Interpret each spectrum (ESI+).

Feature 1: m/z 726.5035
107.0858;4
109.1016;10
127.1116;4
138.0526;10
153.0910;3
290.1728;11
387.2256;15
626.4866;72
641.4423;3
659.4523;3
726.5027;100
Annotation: Fragments with one fitting formula: 127.1116 C8H15O+, 109.1016 C8H13+, 107.0858 C8H11+. No formula scored well. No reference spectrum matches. RT = 14.6 min

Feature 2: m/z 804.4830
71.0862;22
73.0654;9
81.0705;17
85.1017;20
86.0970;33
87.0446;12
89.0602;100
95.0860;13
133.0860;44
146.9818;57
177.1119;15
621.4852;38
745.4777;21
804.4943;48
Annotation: Fragments with one fitting formula: 133.0860 C6H13O3+, 89.0602 C4H9O2+, 86.0970 C5H12N+. No formula scored well. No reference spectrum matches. RT = 14.1 min

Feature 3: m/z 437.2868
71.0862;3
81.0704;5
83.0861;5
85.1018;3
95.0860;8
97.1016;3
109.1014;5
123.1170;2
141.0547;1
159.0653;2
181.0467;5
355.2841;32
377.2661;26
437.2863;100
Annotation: Losses from the precursor: C2H4O2 to 377.2661. Assigned ions: 377.2661 C21H38NaO4+, 355.2841 C21H39O4+. Ion formula probably C23H42NaO6+. RT = 14.7 min

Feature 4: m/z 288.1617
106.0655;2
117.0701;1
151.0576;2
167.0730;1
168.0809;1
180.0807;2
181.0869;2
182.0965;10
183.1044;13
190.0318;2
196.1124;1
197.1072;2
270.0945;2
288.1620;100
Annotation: Fragments with one fitting formula: 106.0655 C7H8N+. No formula scored well. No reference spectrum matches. RT = 12.9 min

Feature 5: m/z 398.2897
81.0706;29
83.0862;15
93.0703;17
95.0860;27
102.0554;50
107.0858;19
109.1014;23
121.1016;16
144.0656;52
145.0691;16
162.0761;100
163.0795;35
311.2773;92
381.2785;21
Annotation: Main product ions: 162.0761 C6H12NO4+, 144.0656 C6H10NO3+, 109.1014 C8H13+, 102.0554 C4H8NO2+, 95.0860 C7H11+, 81.0706 C6H9+. Ion C22H40NO5+, likely [M+H]+ of C22H39NO5; structure open. Estimated probability 0.76. RT = 13.1 min

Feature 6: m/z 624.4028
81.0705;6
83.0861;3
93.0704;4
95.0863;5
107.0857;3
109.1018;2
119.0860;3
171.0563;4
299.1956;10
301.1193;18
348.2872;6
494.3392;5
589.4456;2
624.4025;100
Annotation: Fragments with one fitting formula: 119.0860 C9H11+, 93.0704 C7H9+, 83.0861 C6H11+. No formula scored well. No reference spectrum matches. RT = 13.9 min

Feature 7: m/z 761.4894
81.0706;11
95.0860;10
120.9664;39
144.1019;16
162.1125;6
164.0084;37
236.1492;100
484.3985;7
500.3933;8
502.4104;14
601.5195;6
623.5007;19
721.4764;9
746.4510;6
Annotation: Fragments with one fitting formula: 162.1125 C7H16NO3+, 144.1019 C7H14NO2+, 95.0860 C7H11+. No formula scored well. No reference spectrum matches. RT = 13.9 min

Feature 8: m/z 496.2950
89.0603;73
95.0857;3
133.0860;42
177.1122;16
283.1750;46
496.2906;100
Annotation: Fragments with one fitting formula: 133.0860 C6H13O3+, 89.0603 C4H9O2+. No formula scored well. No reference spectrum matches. RT = 14.1 min

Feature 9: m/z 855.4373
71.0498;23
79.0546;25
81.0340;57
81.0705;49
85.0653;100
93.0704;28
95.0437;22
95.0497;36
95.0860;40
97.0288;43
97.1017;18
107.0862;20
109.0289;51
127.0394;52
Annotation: Fragments: 85.0653 C5H9O+, 81.0340 C5H5O+. Ion formula probably C43H67O17+. Estimated probability 0.57. RT = 13.7 min

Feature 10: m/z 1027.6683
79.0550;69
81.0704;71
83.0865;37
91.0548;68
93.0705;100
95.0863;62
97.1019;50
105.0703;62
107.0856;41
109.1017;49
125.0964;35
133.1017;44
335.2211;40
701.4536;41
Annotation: Fragments with one fitting formula: 105.0703 C8H9+, 91.0548 C7H7+, 81.0704 C6H9+. No formula scored well. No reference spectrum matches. RT = 14.0 min

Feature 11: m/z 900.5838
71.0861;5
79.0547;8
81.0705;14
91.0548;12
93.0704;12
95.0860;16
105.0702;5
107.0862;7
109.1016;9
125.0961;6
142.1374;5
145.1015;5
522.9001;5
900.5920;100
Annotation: Fragments with one fitting formula: 95.0860 C7H11+, 93.0704 C7H9+, 81.0705 C6H9+. No formula scored well. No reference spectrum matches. RT = 14.1 min

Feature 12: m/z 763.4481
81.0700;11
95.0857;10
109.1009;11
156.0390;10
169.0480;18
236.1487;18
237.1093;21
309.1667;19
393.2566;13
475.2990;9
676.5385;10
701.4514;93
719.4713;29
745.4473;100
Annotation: Fragments with one fitting formula: 109.1009 C8H13+, 95.0857 C7H11+, 81.0700 C6H9+. No formula scored well. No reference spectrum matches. RT = 13.7 min

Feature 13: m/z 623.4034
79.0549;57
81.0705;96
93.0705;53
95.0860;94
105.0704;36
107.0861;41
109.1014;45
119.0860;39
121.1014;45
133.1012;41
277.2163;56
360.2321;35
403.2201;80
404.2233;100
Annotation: Fragments with one fitting formula: 95.0860 C7H11+, 93.0705 C7H9+, 81.0705 C6H9+. No formula scored well. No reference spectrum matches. RT = 14.0 min

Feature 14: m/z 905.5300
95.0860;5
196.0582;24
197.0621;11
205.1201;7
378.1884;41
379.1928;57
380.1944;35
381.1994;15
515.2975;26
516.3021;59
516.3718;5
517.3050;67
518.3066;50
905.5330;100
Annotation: Fragments with one fitting formula: 95.0860 C7H11+. No formula scored well. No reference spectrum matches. RT = 13.1 min

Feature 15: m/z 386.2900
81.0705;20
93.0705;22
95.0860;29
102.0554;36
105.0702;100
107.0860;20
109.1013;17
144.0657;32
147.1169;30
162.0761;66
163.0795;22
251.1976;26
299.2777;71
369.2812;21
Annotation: Peaks explained: 162.0761 C6H12NO4+, 105.0702 C8H9+. Ion formula probably C21H40NO5+. Estimated probability 0.63. RT = 13.5 min

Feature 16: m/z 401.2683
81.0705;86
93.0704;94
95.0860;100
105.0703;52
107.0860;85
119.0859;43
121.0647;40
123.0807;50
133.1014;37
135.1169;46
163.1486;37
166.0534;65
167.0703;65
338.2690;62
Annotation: Assigned ions: 95.0860 C7H11+, 93.0704 C7H9+. Ion C25H37O4+, likely [M+H]+ of C25H36O4; structure open. Estimated probability 0.84. RT = 12.7 min

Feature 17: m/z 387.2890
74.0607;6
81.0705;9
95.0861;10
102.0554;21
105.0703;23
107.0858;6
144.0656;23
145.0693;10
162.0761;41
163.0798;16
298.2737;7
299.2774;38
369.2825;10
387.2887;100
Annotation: Ion formula probably C25H39O3+. Some main peaks are unassigned, so the spectrum may be mixed. RT = 13.5 min

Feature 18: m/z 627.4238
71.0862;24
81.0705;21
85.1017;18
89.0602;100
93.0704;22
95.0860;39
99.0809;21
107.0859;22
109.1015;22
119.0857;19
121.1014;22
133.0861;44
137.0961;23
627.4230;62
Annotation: Fragments with one fitting formula: 133.0861 C6H13O3+, 95.0860 C7H11+, 89.0602 C4H9O2+. Ranked ion formulas (unconfirmed): C31H64O10P+ (91% of fragment height). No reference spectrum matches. RT = 13.2 min

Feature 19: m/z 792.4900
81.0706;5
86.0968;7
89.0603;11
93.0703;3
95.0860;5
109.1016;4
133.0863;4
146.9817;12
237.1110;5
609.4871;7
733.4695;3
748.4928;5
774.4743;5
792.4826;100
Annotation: Fragments with one fitting formula: 95.0860 C7H11+, 89.0603 C4H9O2+, 86.0968 C5H12N+. No formula scored well. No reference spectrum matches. RT = 13.5 min

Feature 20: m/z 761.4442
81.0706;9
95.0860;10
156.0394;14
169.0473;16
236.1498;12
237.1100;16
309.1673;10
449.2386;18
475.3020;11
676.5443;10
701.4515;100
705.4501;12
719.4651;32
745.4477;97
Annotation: Ion formula probably C40H66NaO12+. This ion alone may not settle the call. RT = 13.7 min

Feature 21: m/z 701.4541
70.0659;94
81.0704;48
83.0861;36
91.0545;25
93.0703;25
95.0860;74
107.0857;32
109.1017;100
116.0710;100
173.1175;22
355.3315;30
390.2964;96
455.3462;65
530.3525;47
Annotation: Fragments with one fitting formula: 116.0710 C5H10NO2+, 109.1017 C8H13+, 95.0860 C7H11+. No formula scored well. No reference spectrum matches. RT = 14.3 min

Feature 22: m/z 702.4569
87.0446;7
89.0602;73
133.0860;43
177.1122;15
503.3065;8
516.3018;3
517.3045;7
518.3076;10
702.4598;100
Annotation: Fragments with one fitting formula: 133.0860 C6H13O3+, 89.0602 C4H9O2+, 87.0446 C4H7O2+. No formula scored well. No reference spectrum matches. RT = 13.4 min

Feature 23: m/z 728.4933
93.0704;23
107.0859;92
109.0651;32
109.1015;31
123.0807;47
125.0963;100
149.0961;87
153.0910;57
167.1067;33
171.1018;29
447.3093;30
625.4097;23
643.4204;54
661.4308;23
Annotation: Peaks explained: 643.4204 C38H59O8+, 153.0910 C9H13O2+, 149.0961 C10H13O+, 125.0963 C8H13O+, 123.0807 C8H11O+, 107.0859 C8H11+. Ion C39H70NO11+, likely [M+NH4]+ of C39H66O11; structure open. Estimated probability 0.90. RT = 14.4 min.
Structure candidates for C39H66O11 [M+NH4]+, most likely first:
0.07 O-Demethylabierixin, CC(=CC(C)C(=O)O)CCC(O)CC1CC(O)C(C)C2(O1)OC(C)(C1CCC(C)(C3OC(C4OC(O)(CO)C(C)CC4C)CC3C)O1)CC2C
0.04 CC1CC(C)C(O)(CO)OC1C1CC(C)C(C2(C)CCC(C3(C)CC(C)C4(OC(CC5CCC(C)C(C(C)C(=O)O)O5)CC(O)C4C)O3)O2)O1 (in silico)
0.03 C=CCOC(=O)C(C)C(OC)C(C)C1OC2(CCC(C)(C3CCC(CC)(C4OC(C5OC(O)(CO)C(C)CC5C)CC4C)O3)O2)CC(O)C1C
0.86 none of these

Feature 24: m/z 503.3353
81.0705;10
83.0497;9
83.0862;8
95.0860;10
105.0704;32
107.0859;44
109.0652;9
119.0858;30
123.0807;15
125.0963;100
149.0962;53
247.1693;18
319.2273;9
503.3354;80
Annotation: Fragments with one fitting formula: 149.0962 C10H13O+, 125.0963 C8H13O+, 107.0859 C8H11+. Ranked ion formulas (unconfirmed): C30H47O6+ (93% of fragment height). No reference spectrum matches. RT = 13.3 min

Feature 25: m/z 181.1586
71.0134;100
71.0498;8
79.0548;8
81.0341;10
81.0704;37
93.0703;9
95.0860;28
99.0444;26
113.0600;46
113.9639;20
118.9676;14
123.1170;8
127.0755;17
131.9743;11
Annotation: Main product ions: 95.0860 C7H11+, 81.0704 C6H9+. Ion formula probably C12H21O+. Some main peaks are unassigned, so the spectrum may be mixed. RT = 12.8 min

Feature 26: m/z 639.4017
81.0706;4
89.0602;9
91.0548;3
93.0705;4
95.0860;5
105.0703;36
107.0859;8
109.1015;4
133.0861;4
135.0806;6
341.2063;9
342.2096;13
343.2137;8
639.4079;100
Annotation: Fragments with one fitting formula: 107.0859 C8H11+, 105.0703 C8H9+, 89.0602 C4H9O2+. No formula scored well. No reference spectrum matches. RT = 12.9 min

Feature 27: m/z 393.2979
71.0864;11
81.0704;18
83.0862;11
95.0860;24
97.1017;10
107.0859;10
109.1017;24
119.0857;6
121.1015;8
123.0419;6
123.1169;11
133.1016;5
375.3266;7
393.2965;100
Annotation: Fragment formulas: 109.1017 C8H13+, 95.0860 C7H11+, 81.0704 C6H9+. A weak lead: MG 19:1, C22H42O4, [M+Na]+. Estimated probability 0.65. RT = 14.0 min

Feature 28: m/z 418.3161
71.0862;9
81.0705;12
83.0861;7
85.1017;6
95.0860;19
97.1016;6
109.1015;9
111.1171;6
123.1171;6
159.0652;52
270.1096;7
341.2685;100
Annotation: Fragments: 341.2685 C20H37O4+, 159.0652 C7H11O4+. Ion formula probably C22H44NO6+. RT = 14.4 min

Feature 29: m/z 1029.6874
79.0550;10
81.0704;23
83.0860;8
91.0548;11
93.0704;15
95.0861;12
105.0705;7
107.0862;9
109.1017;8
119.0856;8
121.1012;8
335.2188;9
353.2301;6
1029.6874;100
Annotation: Fragments with one fitting formula: 95.0861 C7H11+, 93.0704 C7H9+, 81.0704 C6H9+. No formula scored well. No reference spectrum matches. RT = 14.1 min

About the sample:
Source: Streptomyces clavuligerus
Strain: ATCC 27064
Study: Streptomyces clavuligerus Lab
Tags: Specialized metabolites
